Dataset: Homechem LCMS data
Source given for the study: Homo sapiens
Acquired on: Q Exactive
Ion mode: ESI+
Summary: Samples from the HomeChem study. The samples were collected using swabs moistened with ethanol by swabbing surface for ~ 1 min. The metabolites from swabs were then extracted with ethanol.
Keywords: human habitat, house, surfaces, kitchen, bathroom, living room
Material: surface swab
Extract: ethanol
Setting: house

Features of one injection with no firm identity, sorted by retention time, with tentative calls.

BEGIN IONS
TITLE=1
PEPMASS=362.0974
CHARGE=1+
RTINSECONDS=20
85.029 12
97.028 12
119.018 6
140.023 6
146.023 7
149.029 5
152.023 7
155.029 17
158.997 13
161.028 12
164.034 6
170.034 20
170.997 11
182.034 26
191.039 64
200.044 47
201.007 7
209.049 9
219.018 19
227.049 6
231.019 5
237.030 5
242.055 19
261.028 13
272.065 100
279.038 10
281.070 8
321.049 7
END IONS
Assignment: Mass differences fit C6H10O5 to 200.044, C6H12O6 to 182.034. Low-mass fragments fit 97.028 C5H5O2+, 85.029 C4H5O2+.

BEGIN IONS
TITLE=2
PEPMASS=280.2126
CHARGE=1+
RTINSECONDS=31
82.065 1
84.081 8 C5H10N+ (C8H20O5 lost)
86.060 2
86.097 2
87.044 8 C4H7O2+ (C9H23NO3 lost)
89.060 3 C4H9O2+ (C9H21NO3 lost)
98.097 2
99.044 2
101.060 1
102.091 2
110.096 6 C7H12N+ (C6H18O5 lost)
116.071 2
120.081 2
128.107 23 C7H14NO+ (C6H16O4 lost)
130.123 2
146.118 7 C7H16NO2+ (C6H14O3 lost)
148.112 1
160.134 3 C8H18NO2+ (C5H12O3 lost)
186.149 9 C10H20NO2+ (C3H10O3 lost)
204.160 72 C10H22NO3+ (C3H8O2 lost)
222.113 1
234.114 3
244.134 3
262.108 4
262.145 7
262.172 1
262.201 25 C13H28NO4+ (H2O lost)
280.212 100 C13H30NO5+ (precursor)
END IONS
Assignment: Ion C13H30NO5+, likely [M+H]+ of C13H29NO5; structure open. Confidence 0.90.

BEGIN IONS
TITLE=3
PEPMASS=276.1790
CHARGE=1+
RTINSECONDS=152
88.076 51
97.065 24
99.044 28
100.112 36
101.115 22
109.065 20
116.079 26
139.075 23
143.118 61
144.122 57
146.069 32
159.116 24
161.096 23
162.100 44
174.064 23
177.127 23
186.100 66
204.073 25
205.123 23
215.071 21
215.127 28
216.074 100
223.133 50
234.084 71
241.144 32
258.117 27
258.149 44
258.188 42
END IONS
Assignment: Low-mass fragments fit 159.116 C12H15+, 143.118 C7H15N2O+, 100.112 C6H14N+, 99.044 C5H7O2+, 97.065 C6H9O+, 88.076 C4H10NO+.

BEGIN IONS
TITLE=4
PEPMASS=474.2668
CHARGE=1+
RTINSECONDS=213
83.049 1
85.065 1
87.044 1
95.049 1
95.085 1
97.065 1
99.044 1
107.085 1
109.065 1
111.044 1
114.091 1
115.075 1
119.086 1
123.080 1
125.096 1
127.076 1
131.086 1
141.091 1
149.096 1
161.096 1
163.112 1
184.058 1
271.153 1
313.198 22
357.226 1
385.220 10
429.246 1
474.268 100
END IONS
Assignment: Tentative formulas, best first: C27H40NO4S+ 0.51. The first would be C27H39NO4S as [M+H]+. If C27H40NO4S+: fragment formulas: 429.246 C26H37O3S+, 385.220 C24H33O2S+, 313.198 C21H29S+, 127.076 C7H11O2+, 114.091 C6H12NO+, 109.065 C7H9O+, 107.085 C8H11+, 99.044 C5H7O2+, 95.049 C6H7O+, 83.049 C5H7O+.

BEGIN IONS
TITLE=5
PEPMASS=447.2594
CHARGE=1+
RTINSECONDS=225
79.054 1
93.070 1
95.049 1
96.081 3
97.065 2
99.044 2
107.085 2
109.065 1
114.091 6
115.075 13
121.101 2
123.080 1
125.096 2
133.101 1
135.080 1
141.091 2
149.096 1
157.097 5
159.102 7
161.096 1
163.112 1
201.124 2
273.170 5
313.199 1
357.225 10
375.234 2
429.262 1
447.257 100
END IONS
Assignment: Low-mass fragments fit 163.112 C11H15O+, 159.102 C8H15O3+, 157.097 C7H13N2O2+, 149.096 C10H13O+, 141.091 C8H13O2+, 135.080 C9H11O+, 133.101 C10H13+, 123.080 C8H11O+, 121.101 C9H13+, 115.075 C6H11O2+, 114.091 C6H12NO+, 109.065 C7H9O+, 107.085 C8H11+, 99.044 C5H7O2+, 97.065 C6H9O+, 96.081 C6H10N+, 95.049 C6H7O+, 93.070 C7H9+, 79.054 C6H7+.

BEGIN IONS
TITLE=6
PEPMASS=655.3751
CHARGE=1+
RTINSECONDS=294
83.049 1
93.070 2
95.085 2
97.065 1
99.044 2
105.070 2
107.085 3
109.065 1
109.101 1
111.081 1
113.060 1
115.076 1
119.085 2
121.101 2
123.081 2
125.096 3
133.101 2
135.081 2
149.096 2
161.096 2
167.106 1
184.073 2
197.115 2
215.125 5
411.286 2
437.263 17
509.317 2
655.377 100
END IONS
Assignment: Mass differences fit C6H10O4 to 509.317. Low-mass fragments fit 149.096 C10H13O+, 135.081 C9H11O+, 133.101 C10H13+, 123.081 C8H11O+, 121.101 C9H13+, 119.085 C9H11+, 115.076 C6H11O2+, 113.060 C6H9O2+, 111.081 C7H11O+, 109.101 C8H13+, 109.065 C7H9O+, 107.085 C8H11+, 105.070 C8H9+, 99.044 C5H7O2+, 97.065 C6H9O+, 95.085 C7H11+, 93.070 C7H9+, 83.049 C5H7O+.

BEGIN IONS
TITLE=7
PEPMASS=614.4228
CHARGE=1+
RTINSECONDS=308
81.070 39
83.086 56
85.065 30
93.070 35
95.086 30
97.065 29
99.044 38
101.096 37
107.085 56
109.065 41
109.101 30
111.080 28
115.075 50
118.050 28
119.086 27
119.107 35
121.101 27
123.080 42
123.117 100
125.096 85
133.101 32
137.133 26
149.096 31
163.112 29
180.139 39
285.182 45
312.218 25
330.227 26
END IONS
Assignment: Low-mass fragments fit 163.112 C11H15O+, 149.096 C10H13O+, 137.133 C10H17+, 133.101 C10H13+, 123.117 C9H15+, 123.080 C8H11O+, 121.101 C9H13+, 119.107 C6H15O2+, 119.086 C9H11+, 118.050 C4H8NO3+, 115.075 C6H11O2+, 111.080 C7H11O+, 109.101 C8H13+, 109.065 C7H9O+, 107.085 C8H11+, 101.096 C6H13O+, 99.044 C5H7O2+, 97.065 C6H9O+, 95.086 C7H11+, 93.070 C7H9+, 85.065 C5H9O+, 83.086 C6H11+, 81.070 C6H9+.

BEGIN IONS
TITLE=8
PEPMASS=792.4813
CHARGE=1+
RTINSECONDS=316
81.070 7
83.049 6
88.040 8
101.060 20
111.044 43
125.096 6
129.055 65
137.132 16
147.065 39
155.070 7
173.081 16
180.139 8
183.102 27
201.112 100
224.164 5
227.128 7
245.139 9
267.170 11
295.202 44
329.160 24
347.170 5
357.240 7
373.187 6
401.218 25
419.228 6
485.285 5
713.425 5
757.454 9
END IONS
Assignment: Low-mass fragments fit 155.070 C8H11O3+, 147.065 C6H11O4+, 137.132 C10H17+, 129.055 C6H9O3+, 111.044 C6H7O2+, 101.060 C5H9O2+, 88.040 C3H6NO2+, 83.049 C5H7O+, 81.070 C6H9+.

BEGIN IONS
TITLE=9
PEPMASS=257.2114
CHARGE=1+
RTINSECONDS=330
79.055 2 C6H7+ (C9H22O3 lost)
81.070 13 C6H9+ (C9H20O3 lost)
83.086 9 C6H11+ (C9H18O3 lost)
85.065 2 C5H9O+ (C10H20O2 lost)
85.101 20 C6H13+ (C9H16O3 lost)
89.060 7
93.070 2 C7H9+ (C8H20O3 lost)
95.086 39 C7H11+ (C8H18O3 lost)
97.101 6 C7H13+ (C8H16O3 lost)
99.080 2 C6H11O+ (C9H18O2 lost)
103.075 5 C5H11O2+ (C10H18O lost)
107.085 2 C8H11+ (C7H18O3 lost)
109.101 25 C8H13+ (C7H16O3 lost)
123.117 6 C9H15+ (C6H14O3 lost)
131.085 2 C10H11+ (C5H18O3 lost)
133.101 2 C10H13+ (C5H16O3 lost)
145.102 2
157.101 4
159.117 3 C12H15+ (C3H14O3 lost)
165.163 2 C12H21+ (C3H8O3 lost)
171.117 4
183.116 2
183.174 12 C12H23O+ (C3H6O2 lost)
197.132 3
199.148 4
201.185 11 C12H25O2+ (C3H4O lost)
239.181 2
257.211 100 C15H29O3+ (precursor)
END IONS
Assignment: Likely the lipid MG 12:0 (C15H30O4, [M+H-H2O]+). Confidence 0.79.

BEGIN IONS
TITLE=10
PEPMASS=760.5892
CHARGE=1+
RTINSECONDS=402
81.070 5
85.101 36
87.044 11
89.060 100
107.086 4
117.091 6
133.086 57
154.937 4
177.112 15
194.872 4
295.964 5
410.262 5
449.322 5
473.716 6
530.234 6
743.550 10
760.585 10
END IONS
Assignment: Low-mass fragments fit 133.086 C6H13O3+, 117.091 C6H13O2+, 89.060 C4H9O2+, 87.044 C4H7O2+, 85.101 C6H13+. Commonly read as 133.086 (polyethylene glycol unit), 89.060 (polyethylene glycol unit), though other structures fit.
